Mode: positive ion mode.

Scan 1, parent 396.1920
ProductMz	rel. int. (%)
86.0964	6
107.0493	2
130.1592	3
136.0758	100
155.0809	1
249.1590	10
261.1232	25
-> Ranked ion formulas (unconfirmed): C22H26N3O4+ (100% of fragment height). Top candidate: [M+H]+ of C22H25N3O4. If C22H26N3O4+: main product ions: 261.1232 C14H17N2O3+, 249.1590 C14H21N2O2+, 136.0758 C8H10NO+, 86.0964 C5H12N+. RT 89 s.

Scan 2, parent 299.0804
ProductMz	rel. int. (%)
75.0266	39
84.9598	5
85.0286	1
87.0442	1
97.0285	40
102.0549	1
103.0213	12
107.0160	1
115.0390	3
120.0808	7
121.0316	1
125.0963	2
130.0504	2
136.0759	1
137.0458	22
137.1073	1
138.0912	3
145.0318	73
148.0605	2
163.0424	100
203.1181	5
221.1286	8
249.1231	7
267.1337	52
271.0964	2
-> [M+H]+ of C11H14N4O4S; best candidate, uncertain: 5'-Methylthioinosine, CSCC1OC(n2cnc3c(=O)[nH]cnc32)C(O)C1O. Class: 5'-deoxyribonucleosides. Estimated probability 0.69. RT 90 s.
Fragment ions: 75.0266: C3H7S+; 97.0285: C5H5O2+; 103.0213: C4H7OS+; 120.0808: C8H10N+; 137.0458: C5H5N4O+; 145.0318: C6H9O2S+; 163.0424: C6H11O3S+
Candidates for C11H14N4O4S [M+H]+, with the chance of each: 5'-Methylthioinosine, CSCC1OC(n2cnc3c(=O)[nH]cnc32)C(O)C1O: 0.69; CSC1OC(Cn2cnc3c(=O)[nH]cnc32)C(O)C1O: 0.03; other: 0.28

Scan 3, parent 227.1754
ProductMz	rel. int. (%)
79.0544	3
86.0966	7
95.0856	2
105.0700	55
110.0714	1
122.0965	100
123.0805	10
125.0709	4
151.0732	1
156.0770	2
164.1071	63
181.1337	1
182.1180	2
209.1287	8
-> Ion formula probably C12H23N2O2+. Another ion of the same compound would help confirm this. Estimated probability 0.88. RT 91 s.
Fragment ions: 86.0966: C5H12N+; 105.0700: C8H9+; 122.0965: C8H12N+; 123.0805: C8H11O+; 125.0709: C6H9N2O+; 164.1071: C10H14NO+ (C2H9NO lost)

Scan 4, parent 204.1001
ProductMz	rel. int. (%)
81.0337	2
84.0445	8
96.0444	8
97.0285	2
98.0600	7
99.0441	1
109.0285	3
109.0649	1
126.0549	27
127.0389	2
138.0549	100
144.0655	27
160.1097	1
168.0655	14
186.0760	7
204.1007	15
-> Ion formula probably C10H15NNaO2+. Another ion of the same compound would help confirm this. Estimated probability 0.78. RT 92 s.
Fragment ions: 84.0445: C4H6NO+; 96.0444: C5H6NO+; 98.0600: C5H8NO+; 126.0549: C6H8NO2+ (C4H7Na lost); 138.0549: C7H8NO2+ (C3H7Na lost); 204.1007: precursor

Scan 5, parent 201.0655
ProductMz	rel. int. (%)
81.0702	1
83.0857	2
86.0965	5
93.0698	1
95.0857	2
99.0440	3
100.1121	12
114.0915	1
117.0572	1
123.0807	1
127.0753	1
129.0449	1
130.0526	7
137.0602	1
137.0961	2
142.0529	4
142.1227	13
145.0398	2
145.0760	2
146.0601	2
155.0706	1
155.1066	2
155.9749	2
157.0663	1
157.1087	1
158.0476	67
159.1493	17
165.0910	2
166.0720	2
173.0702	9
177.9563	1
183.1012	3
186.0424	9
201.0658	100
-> Likely formula C11H8N2O2 ([M+H]+, ion C11H9N2O2+). Estimated probability 0.83. RT 95 s.
Fragment ions: 130.0526: C8H6N2+•; 158.0476: C9H6N2O+•; 173.0702: C10H9N2O+ (CO lost); 186.0424: C10H6N2O2+•; 201.0658: precursor

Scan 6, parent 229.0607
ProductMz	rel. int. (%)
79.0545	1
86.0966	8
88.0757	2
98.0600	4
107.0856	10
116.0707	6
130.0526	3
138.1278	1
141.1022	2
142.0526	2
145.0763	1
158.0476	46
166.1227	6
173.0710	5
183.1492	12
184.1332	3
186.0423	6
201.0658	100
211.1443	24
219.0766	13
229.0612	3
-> Ion formula probably C12H9N2O3+. Estimated probability 0.86. RT 95 s.
Fragment ions: 158.0476: C9H6N2O+•; 173.0710: C10H9N2O+ (C2O2 lost); 201.0658: C11H9N2O2+ (CO lost); 229.0612: precursor

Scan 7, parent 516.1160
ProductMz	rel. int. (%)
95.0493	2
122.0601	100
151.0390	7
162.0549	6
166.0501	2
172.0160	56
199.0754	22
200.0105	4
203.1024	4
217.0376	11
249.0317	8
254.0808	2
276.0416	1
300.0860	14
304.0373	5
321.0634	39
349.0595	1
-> Ranked ion formulas (unconfirmed): C24H22NO12+ (96% of fragment height). RT 96 s.

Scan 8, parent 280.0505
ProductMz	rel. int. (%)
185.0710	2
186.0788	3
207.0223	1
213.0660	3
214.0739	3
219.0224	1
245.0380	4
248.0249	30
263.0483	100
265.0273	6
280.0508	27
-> Neutral losses: CH4O to 248.0249. RT 97 s.

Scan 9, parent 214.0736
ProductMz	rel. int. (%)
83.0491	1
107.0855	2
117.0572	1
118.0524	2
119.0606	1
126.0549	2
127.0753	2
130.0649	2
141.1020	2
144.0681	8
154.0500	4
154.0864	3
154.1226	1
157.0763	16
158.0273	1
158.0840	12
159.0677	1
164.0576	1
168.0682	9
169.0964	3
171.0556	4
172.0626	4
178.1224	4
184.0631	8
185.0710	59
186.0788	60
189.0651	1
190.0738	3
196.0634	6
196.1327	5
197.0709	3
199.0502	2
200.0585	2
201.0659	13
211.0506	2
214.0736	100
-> Ranked ion formulas (unconfirmed): C9H13ClN3O+ (59% of fragment height). Neutral losses: H2O to 196.0634, CO to 186.0788, CH2O to 184.0631, CH2O2 to 168.0682. By mass alone: 157.0763 C10H9N2+. RT 98 s.

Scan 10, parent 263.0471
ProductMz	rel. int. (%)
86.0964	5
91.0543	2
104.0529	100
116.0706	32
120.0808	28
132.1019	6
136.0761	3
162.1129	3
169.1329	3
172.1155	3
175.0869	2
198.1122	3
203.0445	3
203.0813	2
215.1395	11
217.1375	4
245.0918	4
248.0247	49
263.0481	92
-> By mass alone: 120.0808 C8H10N+. Possible markers: 120.0808 (phenylalanine immonium). RT 100 s.

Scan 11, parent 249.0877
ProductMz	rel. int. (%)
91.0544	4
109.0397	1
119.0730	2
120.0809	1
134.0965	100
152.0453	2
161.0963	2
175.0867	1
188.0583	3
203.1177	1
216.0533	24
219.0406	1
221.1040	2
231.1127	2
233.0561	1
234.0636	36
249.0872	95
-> Ranked ion formulas (unconfirmed): C12H13N2O4+ (86% of fragment height). Top candidate: [M+H]+ of C12H12N2O4. If C12H13N2O4+: fragment formulas: 134.0965 C9H12N+, 91.0544 C7H7+. RT 100 s.

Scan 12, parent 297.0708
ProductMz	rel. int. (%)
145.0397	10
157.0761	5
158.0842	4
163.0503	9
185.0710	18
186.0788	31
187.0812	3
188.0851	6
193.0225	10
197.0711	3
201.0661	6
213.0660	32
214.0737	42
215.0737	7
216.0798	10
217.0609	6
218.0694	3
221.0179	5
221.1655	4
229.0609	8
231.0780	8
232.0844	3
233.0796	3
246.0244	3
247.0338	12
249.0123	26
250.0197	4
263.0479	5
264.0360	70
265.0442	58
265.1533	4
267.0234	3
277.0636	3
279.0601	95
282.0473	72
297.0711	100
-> Likely formula C13H13FN2O3S ([M+H]+, ion C13H14FN2O3S+). Estimated probability 0.79. RT 102 s.
Fragment ions: 145.0397: C8H5N2O+; 157.0761: C10H9N2+; 163.0503: C8H7N2O2+; 185.0710: C11H9N2O+; 186.0788: C11H10N2O+•; 193.0225: C9H6FN2S+; 214.0737: C12H10N2O2+•; 217.0609: C11H9N2O3+ (C2H5FS lost); 221.0179: C10H6FN2OS+ (C3H8O2 lost); 229.0609: C12H9N2O3+ (CH5FS lost); 247.0338: C12H8FN2OS+ (CH6O2 lost); 249.0123: C11H6FN2O2S+ (C2H8O lost); 263.0479: C12H11N2O3S+ (CH3F lost); 264.0360: C12H9FN2O2S+•; 265.0442: C12H10FN2O2S+ (CH4O lost); 279.0601: C13H12FN2O2S+ (H2O lost); 282.0473: C12H11FN2O3S+•; 297.0711: precursor
Candidates for C13H13FN2O3S [M+H]+, with the chance of each: COc1c(SC)cc(F)cc1-c1cc(C(=O)O)nn1C: 0.14; COc1ccc(-c2cc(C(=O)O)nn2C)c(F)c1SC: 0.05; other: 0.81

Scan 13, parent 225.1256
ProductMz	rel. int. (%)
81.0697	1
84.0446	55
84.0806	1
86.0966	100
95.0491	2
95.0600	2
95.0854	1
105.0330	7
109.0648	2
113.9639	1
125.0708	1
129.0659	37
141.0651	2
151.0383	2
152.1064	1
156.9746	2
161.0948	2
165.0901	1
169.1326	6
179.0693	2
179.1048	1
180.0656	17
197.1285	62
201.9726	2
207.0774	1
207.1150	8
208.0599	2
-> By mass alone: 86.0966 C5H12N+. Possible markers: 86.0966 (leucine or isoleucine immonium). RT 104 s.

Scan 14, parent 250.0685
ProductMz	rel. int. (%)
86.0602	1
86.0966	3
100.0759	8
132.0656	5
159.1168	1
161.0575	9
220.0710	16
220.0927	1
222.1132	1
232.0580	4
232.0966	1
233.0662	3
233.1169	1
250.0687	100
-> Ion formula probably C10H13NNaO5+. Estimated probability 0.61. RT 106 s.
Fragment ions: 86.0602: C4H8NO+; 100.0759: C5H10NO+; 132.0656: C5H10NO3+; 161.0575: C8H10NaO2+ (C2H3NO3 lost); 232.0580: C10H11NNaO4+ (H2O lost); 233.0662: C10H12NNaO4+•; 250.0687: precursor

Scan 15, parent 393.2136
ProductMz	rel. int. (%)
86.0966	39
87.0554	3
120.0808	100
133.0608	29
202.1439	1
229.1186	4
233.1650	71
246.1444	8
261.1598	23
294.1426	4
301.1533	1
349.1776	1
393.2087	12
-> [M+H]+ of C19H28N4O5; a weak lead is Leu-Phe-Asn, CC(C)CC(N)C(=O)NC(Cc1ccccc1)C(=O)NC(CC(N)=O)C(=O)O or something close to it. Class: Polypeptides. Estimated probability 0.52. RT 107 s.
Fragment ions: 86.0966: C5H12N+; 120.0808: C8H10N+; 133.0608: C4H9N2O3+; 233.1650: C14H21N2O+; 246.1444: C10H20N3O4+; 261.1598: C15H21N2O2+
Candidates for C19H28N4O5 [M+H]+, with the chance of each: Leu-Phe-Asn, CC(C)CC(N)C(=O)NC(Cc1ccccc1)C(=O)NC(CC(N)=O)C(=O)O: 0.08; Ile-Phe-Asn, CCC(C)C(N)C(=O)NC(Cc1ccccc1)C(=O)NC(CC(N)=O)C(=O)O: 0.04; other: 0.88

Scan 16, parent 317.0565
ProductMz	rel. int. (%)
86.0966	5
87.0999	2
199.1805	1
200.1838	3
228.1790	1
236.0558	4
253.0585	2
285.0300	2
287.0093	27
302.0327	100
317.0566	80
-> Ranked ion formulas (unconfirmed): C13H14N2NaO4S+ (81% of fragment height). RT 107 s.

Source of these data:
Source: Amycolatopsis
Instrument: Q-Exactive
Study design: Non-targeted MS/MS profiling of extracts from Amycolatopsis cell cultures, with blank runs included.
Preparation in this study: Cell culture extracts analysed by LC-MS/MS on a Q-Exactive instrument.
Material: cell culture extract
Method: Q-Exactive LC-MS/MS
Title: Amycolatopsis Extracts
